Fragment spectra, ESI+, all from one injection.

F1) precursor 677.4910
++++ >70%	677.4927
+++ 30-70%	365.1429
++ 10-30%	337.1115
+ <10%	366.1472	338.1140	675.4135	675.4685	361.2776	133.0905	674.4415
Ion formula probably C34H70NaO11+. Another ion of the same compound would help confirm this. Retention time: 7.7 min.

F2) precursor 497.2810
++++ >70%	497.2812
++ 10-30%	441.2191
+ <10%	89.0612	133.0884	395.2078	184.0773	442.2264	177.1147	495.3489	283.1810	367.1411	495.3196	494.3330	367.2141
Precursor loses C4H8 to 441.2191. By mass alone: 89.0612 C4H9O2+. Retention time: 7.7 min.

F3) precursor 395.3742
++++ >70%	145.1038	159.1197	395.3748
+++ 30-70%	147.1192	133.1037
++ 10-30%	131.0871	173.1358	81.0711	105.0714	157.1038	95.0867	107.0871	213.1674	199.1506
By mass alone: 107.0871 C8H11+, 95.0867 C7H11+, 81.0711 C6H9+. Retention time: 7.8 min.

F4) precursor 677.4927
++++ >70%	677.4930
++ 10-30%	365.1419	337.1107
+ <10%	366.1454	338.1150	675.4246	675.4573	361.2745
Ranked ion formulas (unconfirmed): C40H70O6P+ 0.10. Retention time: 7.8 min.

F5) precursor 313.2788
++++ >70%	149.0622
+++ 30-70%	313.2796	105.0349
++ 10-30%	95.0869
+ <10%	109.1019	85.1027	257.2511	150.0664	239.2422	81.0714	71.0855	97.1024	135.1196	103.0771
Ion formula probably C19H37O3+. This scan alone may not settle the call. Much of the strong signal is not assigned to this ion. Retention time: 7.8 min.

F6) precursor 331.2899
++++ >70%	149.0614
+++ 30-70%	95.0861 [C7H11+]	109.1026 [C8H13+]	85.1013 [C6H13+]
++ 10-30%	313.2789 [C19H37O3+ (loss of H2O)]	81.0709 [C6H9+]	105.0347	239.2398 [C16H31O+ (loss of C3H8O3)]	97.1030 [C7H13+]	257.2520	71.0859 [C5H11+]	123.1193	83.0872 [C6H11+]	96.0899
Ion formula probably C19H39O4+. This scan alone may not settle the call. Retention time: 7.9 min.

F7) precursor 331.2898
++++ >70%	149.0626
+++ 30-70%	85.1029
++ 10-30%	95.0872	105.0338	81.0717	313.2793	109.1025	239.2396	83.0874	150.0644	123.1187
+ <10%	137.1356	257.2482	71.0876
Ion formula probably C19H39O4+. This scan alone may not settle the call. Retention time: 7.9 min.

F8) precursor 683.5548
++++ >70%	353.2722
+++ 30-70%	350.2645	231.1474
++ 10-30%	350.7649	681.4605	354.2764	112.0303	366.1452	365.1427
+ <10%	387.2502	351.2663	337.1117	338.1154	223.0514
Composition C38H76NaO8+; not identified further. This scan alone may not settle the call. Retention time: 7.9 min.

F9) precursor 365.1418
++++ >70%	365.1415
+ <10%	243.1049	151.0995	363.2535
Ion formula probably C20H22NaO5+. This scan alone may not settle the call. Retention time: 7.9 min.

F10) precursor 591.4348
++++ >70%	411.3687 [C29H47O+]
+++ 30-70%	412.3722
++ 10-30%	589.4370
+ <10%	413.3755	429.3810
Ion formula probably C35H59O7+. This scan alone may not settle the call. Retention time: 8.0 min.
Possible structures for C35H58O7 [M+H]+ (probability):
- CCC(CCC(C)C1CCC2C3C(=O)C=C4CC(OC5OC(CO)C(O)C(O)C5O)CCC4(C)C3CCC12C)C(C)C, p=0.18
- other, p=0.82

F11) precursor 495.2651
++++ >70%	495.2646 [C30H40O4P+ precursor]
+++ 30-70%	439.2014 [C26H32O4P+ (loss of C4H8)]	383.1387 [C22H24O4P+]
++ 10-30%	493.3369	440.2018
+ <10%	327.0728	133.0873	89.0620	384.1398	177.1140	283.1827	411.3705	492.3427	441.2064
Tentatively tris(4-tert-butylphenyl) phosphate, CC(C)(C)c1ccc(OP(=O)(Oc2ccc(C(C)(C)C)cc2)Oc2ccc(C(C)(C)C)cc2)cc1 (C30H39O4P, [M+H]+). Retention time: 8.0 min.
Possible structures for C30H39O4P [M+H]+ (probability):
- tris(4-tert-butylphenyl) phosphate, CC(C)(C)c1ccc(OP(=O)(Oc2ccc(C(C)(C)C)cc2)Oc2ccc(C(C)(C)C)cc2)cc1, p=0.63
- Tris(tert-butylphenyl) phosphate, CC(C)(C)c1ccccc1OP(=O)(Oc1ccccc1C(C)(C)C)Oc1ccccc1C(C)(C)C, p=0.04
- tris(3-tert-butylphenyl) phosphate, CC(C)(C)c1cccc(OP(=O)(Oc2cccc(C(C)(C)C)c2)Oc2cccc(C(C)(C)C)c2)c1, p=0.03
- other, p=0.30

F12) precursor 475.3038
++++ >70%	307.1141 [C16H20O4P+]	363.1772 [C20H28O4P+]	251.0509
++ 10-30%	364.1801	308.1173	419.2409 [C24H36O4P+ (loss of C4H8)]	252.0543
+ <10%	147.1190 [C11H15+]	185.0101	139.0042	473.3495	157.0126	365.1805	472.3716
C28H44O4P+; most likely C28H43O4P as [M+H]+. No structure assigned. Retention time: 8.1 min.
Possible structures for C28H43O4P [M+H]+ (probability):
- bis(2,4-ditert-butylphenyl) hydrogen phosphate, CC(C)(C)c1ccc(OP(=O)(O)Oc2ccc(C(C)(C)C)cc2C(C)(C)C)c(C(C)(C)C)c1, p=0.30
- bis(2,6-ditert-butylphenyl) hydrogen phosphate, CC(C)(C)c1cccc(C(C)(C)C)c1OP(=O)(O)Oc1c(C(C)(C)C)cccc1C(C)(C)C, p=0.07
- CC(C)(C)CC(C)(C)c1ccc(OP(=O)(O)Oc2ccc(C(C)(C)CC(C)(C)C)cc2)cc1, p=0.04
- bis(3,5-ditert-butylphenyl) hydrogen phosphate, CC(C)(C)c1cc(OP(=O)(O)Oc2cc(C(C)(C)C)cc(C(C)(C)C)c2)cc(C(C)(C)C)c1, p=0.03
- other, p=0.56

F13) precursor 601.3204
++++ >70%	601.3200 [C28H51NaO10P+ precursor]
++ 10-30%	315.1015	545.2568 [C24H43NaO10P+ (loss of C4H8)]	527.2471	259.0376
+ <10%	499.2506	179.0705	471.1818 [C20H33NaO9P+]	316.1055	501.2640	546.2595	309.2865	528.2456	365.1394
Ion formula probably C28H51NaO10P+. This scan alone may not settle the call. Retention time: 8.2 min.

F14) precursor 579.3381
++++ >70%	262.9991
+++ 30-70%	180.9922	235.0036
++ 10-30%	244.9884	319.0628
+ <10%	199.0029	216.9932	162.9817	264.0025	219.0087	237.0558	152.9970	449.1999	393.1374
Ion formula probably C28H52O10P+. This scan alone may not settle the call. Retention time: 8.3 min.

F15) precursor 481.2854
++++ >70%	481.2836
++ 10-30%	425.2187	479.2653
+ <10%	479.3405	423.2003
Ion formula probably C32H37N2O2+. This scan alone may not settle the call. Retention time: 8.3 min.

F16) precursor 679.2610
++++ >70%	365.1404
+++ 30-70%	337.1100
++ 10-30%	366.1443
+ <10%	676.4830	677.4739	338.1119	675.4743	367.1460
Ranked ion formulas (unconfirmed): C33H43O15+ 0.23. Retention time: 8.3 min.

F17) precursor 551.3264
++++ >70%	551.3262 [C33H44FN2O4+ precursor]
++ 10-30%	477.2507 [C30H34FO4+ (loss of C3H10N2)]
+ <10%	449.2550	495.2639 [C29H36FN2O4+ (loss of C4H8)]	451.2739	549.3132	478.2548	450.2574	549.3786	421.1847 [C26H26FO4+]	496.2641	452.2755	393.1872	133.0875
Ion formula probably C33H44FN2O4+. This scan alone may not settle the call. Retention time: 8.4 min.
Possible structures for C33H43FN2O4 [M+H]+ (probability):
- Cc1nc2c(cc(C3CCC(C)(C)CC3)n2C)c(-c2cc(F)c3c(c2C)CCCO3)c1C(OC(C)(C)C)C(=O)O, p=0.27
- other, p=0.73

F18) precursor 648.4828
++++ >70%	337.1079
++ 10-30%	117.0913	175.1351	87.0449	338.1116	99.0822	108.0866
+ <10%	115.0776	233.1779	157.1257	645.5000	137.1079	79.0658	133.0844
By mass alone: 115.0776 C6H11O2+, 87.0449 C4H7O2+. Retention time: 8.8 min.

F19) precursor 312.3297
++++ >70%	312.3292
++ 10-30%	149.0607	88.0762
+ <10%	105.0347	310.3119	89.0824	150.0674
Composition C20H42NO+; not identified further. This scan alone may not settle the call. Retention time: 8.9 min.

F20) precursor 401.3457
++++ >70%	401.3464 [C27H45O2+ precursor]
+++ 30-70%	383.3347 [C27H43O+ (loss of H2O)]
++ 10-30%	175.1134 [C12H15O+]	95.0864 [C7H11+]	384.3368	365.3268	109.1024 [C8H13+]
+ <10%	135.1190 [C10H15+]	399.3150	147.1178 [C11H15+]	107.0872 [C8H11+]	145.1014 [C11H13+]	133.1030 [C10H13+]	268.3048
Composition C27H45O2+; not identified further. This scan alone may not settle the call. Retention time: 8.9 min.

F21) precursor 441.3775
++++ >70%	441.3771 [C30H49O2+ precursor]
++ 10-30%	287.2409 [C20H31O+]
+ <10%	149.0979 [C10H13O+]	235.1721 [C15H23O2+]	135.1174 [C10H15+]	233.1922 [C16H25O+]	189.1662 [C14H21+]	438.3478	109.1024 [C8H13+]	121.1021 [C9H13+]	423.3655 [C30H47O+ (loss of H2O)]	177.1657 [C13H21+]	137.1345 [C10H17+]	107.0867 [C8H11+]
[M+H]+ of C30H48O2, probably 11-oxo-alpha-amyrin, CC1CCC2(C)CCC3(C)C(=CC(=O)C4C5(C)CCC(O)C(C)(C)C5CCC43C)C2C1C. Retention time: 8.9 min.
Possible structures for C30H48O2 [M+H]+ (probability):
- 11-oxo-alpha-amyrin, CC1CCC2(C)CCC3(C)C(=CC(=O)C4C5(C)CCC(O)C(C)(C)C5CCC43C)C2C1C, p=0.72
- 11-oxo-beta-amyrin, CC1(C)CCC2(C)CCC3(C)C(=CC(=O)C4C5(C)CCC(O)C(C)(C)C5CCC43C)C2C1, p=0.16
- other, p=0.12

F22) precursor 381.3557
++++ >70%	159.1185 [C12H15+]	145.1031 [C11H13+]	381.3563 [C28H45+ precursor]
+++ 30-70%	147.1191 [C11H15+]	133.1018 [C10H13+]	109.1032 [C8H13+]	105.0710 [C8H9+]	95.0861 [C7H11+]
++ 10-30%	131.0866 [C10H11+]	117.0705 [C9H9+]	157.1040	173.1340 [C13H17+]	81.0710 [C6H9+]	199.1520
C28H45+; most likely C28H48O2 as [M+H-2H2O]+. No structure assigned. Retention time: 9.0 min.

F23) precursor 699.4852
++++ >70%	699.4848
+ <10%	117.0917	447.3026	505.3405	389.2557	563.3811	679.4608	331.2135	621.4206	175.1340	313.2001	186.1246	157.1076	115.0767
Tentatively the lipid PC 30:4 (C38H68NO8P, [M+H]+). What was isolated is the M+1 isotope of that ion. Retention time: 9.0 min.

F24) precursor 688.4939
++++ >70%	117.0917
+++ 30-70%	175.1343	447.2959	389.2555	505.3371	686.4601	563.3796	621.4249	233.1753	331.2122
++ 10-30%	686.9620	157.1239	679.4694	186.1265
Ranked ion formulas (unconfirmed): C37H71NO8P+ 0.33; C35H72NNaO8P+ 0.09. Retention time: 9.0 min.

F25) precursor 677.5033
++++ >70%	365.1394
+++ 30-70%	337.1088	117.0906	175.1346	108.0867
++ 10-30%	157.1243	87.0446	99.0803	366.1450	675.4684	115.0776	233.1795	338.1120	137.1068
By mass alone: 115.0776 C6H11O2+, 87.0446 C4H7O2+. Retention time: 9.0 min.

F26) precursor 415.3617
++++ >70%	415.3620 [C28H47O2+ precursor]
++ 10-30%	397.3513 [C28H45O+ (loss of H2O)]	175.1129 [C12H15O+]	135.1153	109.1011 [C8H13+]
+ <10%	121.1018 [C9H13+]	159.1173 [C12H15+]	398.3568	211.1496 [C16H19+]	81.0706 [C6H9+]	107.0858 [C8H11+]	145.1016 [C11H13+]	161.1354	95.0871 [C7H11+]
Ion formula probably C28H47O2+. Retention time: 9.1 min.
Possible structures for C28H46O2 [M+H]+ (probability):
- CC(C)CCCC(C)C1C(C=O)CC2C3CC=C4CC(O)CCC4(C)C3CCC21C, p=0.08
- CC(CC=O)CCCC(C)C1CCC2C3CC=C4CC(O)CCC4(C)C3CCC12C, p=0.07
- CC(C)CCCC(C)C1CC(=O)C2(C)C3=CCC4CC(O)CCC4(C)C3CCC12C, p=0.05
- other, p=0.80

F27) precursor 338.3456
++++ >70%	97.1019 [C7H13+]	83.0864 [C6H11+]	135.1178 [C10H15+]	338.3452 [C22H44NO+ precursor]
+++ 30-70%	114.0921 [C6H12NO+]	95.0861 [C7H11+]	149.1337 [C11H17+]	100.0763 [C5H10NO+]	121.1022 [C9H13+]	97.0658 [C6H9O+]	107.0862 [C8H11+]	109.1020 [C8H13+]	69.0709 [C5H9+]	111.1179 [C8H15+]
Tentatively the lipid FA 22:1 amide (C22H43NO, [M+H]+). Retention time: 9.2 min.

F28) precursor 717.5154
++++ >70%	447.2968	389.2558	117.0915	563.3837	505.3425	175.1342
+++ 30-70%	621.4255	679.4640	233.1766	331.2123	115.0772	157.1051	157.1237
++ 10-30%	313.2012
No confident match or formula. Retention time: 9.2 min.

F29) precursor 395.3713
++++ >70%	145.1024 [C11H13+]	159.1181 [C12H15+]	395.3716 [C29H47+ precursor]
+++ 30-70%	147.1183 [C11H15+]	133.1021 [C10H13+]
++ 10-30%	105.0705 [C8H9+]	173.1339 [C13H17+]	131.0867 [C10H11+]	157.1022 [C12H13+]	95.0863 [C7H11+]	109.1017 [C8H13+]	199.1509 [C15H19+]	107.0863 [C8H11+]	81.0708 [C6H9+]
Ion formula probably C29H47+. Retention time: 9.2 min.
Possible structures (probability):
- Ikshusterol, CCC(CCC(C)C1CCC2C3C(O)C=C4CC(O)CCC4(C)C3CCC12C)C(C)C as [M+H-2H2O]+, p=0.19
- Stigmast-4-ene-3,6-diol, CCC(CCC(C)C1CCC2C3CC(O)C4=CC(O)CCC4(C)C3CCC12C)C(C)C as [M+H-2H2O]+, p=0.04
- CCC(CCC(C)C1CCC2C3C=CC4=CC=CCC4(C)C3CCC12C)C(C)C as [M+H]+, p=0.04
- other, p=0.73

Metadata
Species: Homo sapiens
Acquired on: maXis
Preparation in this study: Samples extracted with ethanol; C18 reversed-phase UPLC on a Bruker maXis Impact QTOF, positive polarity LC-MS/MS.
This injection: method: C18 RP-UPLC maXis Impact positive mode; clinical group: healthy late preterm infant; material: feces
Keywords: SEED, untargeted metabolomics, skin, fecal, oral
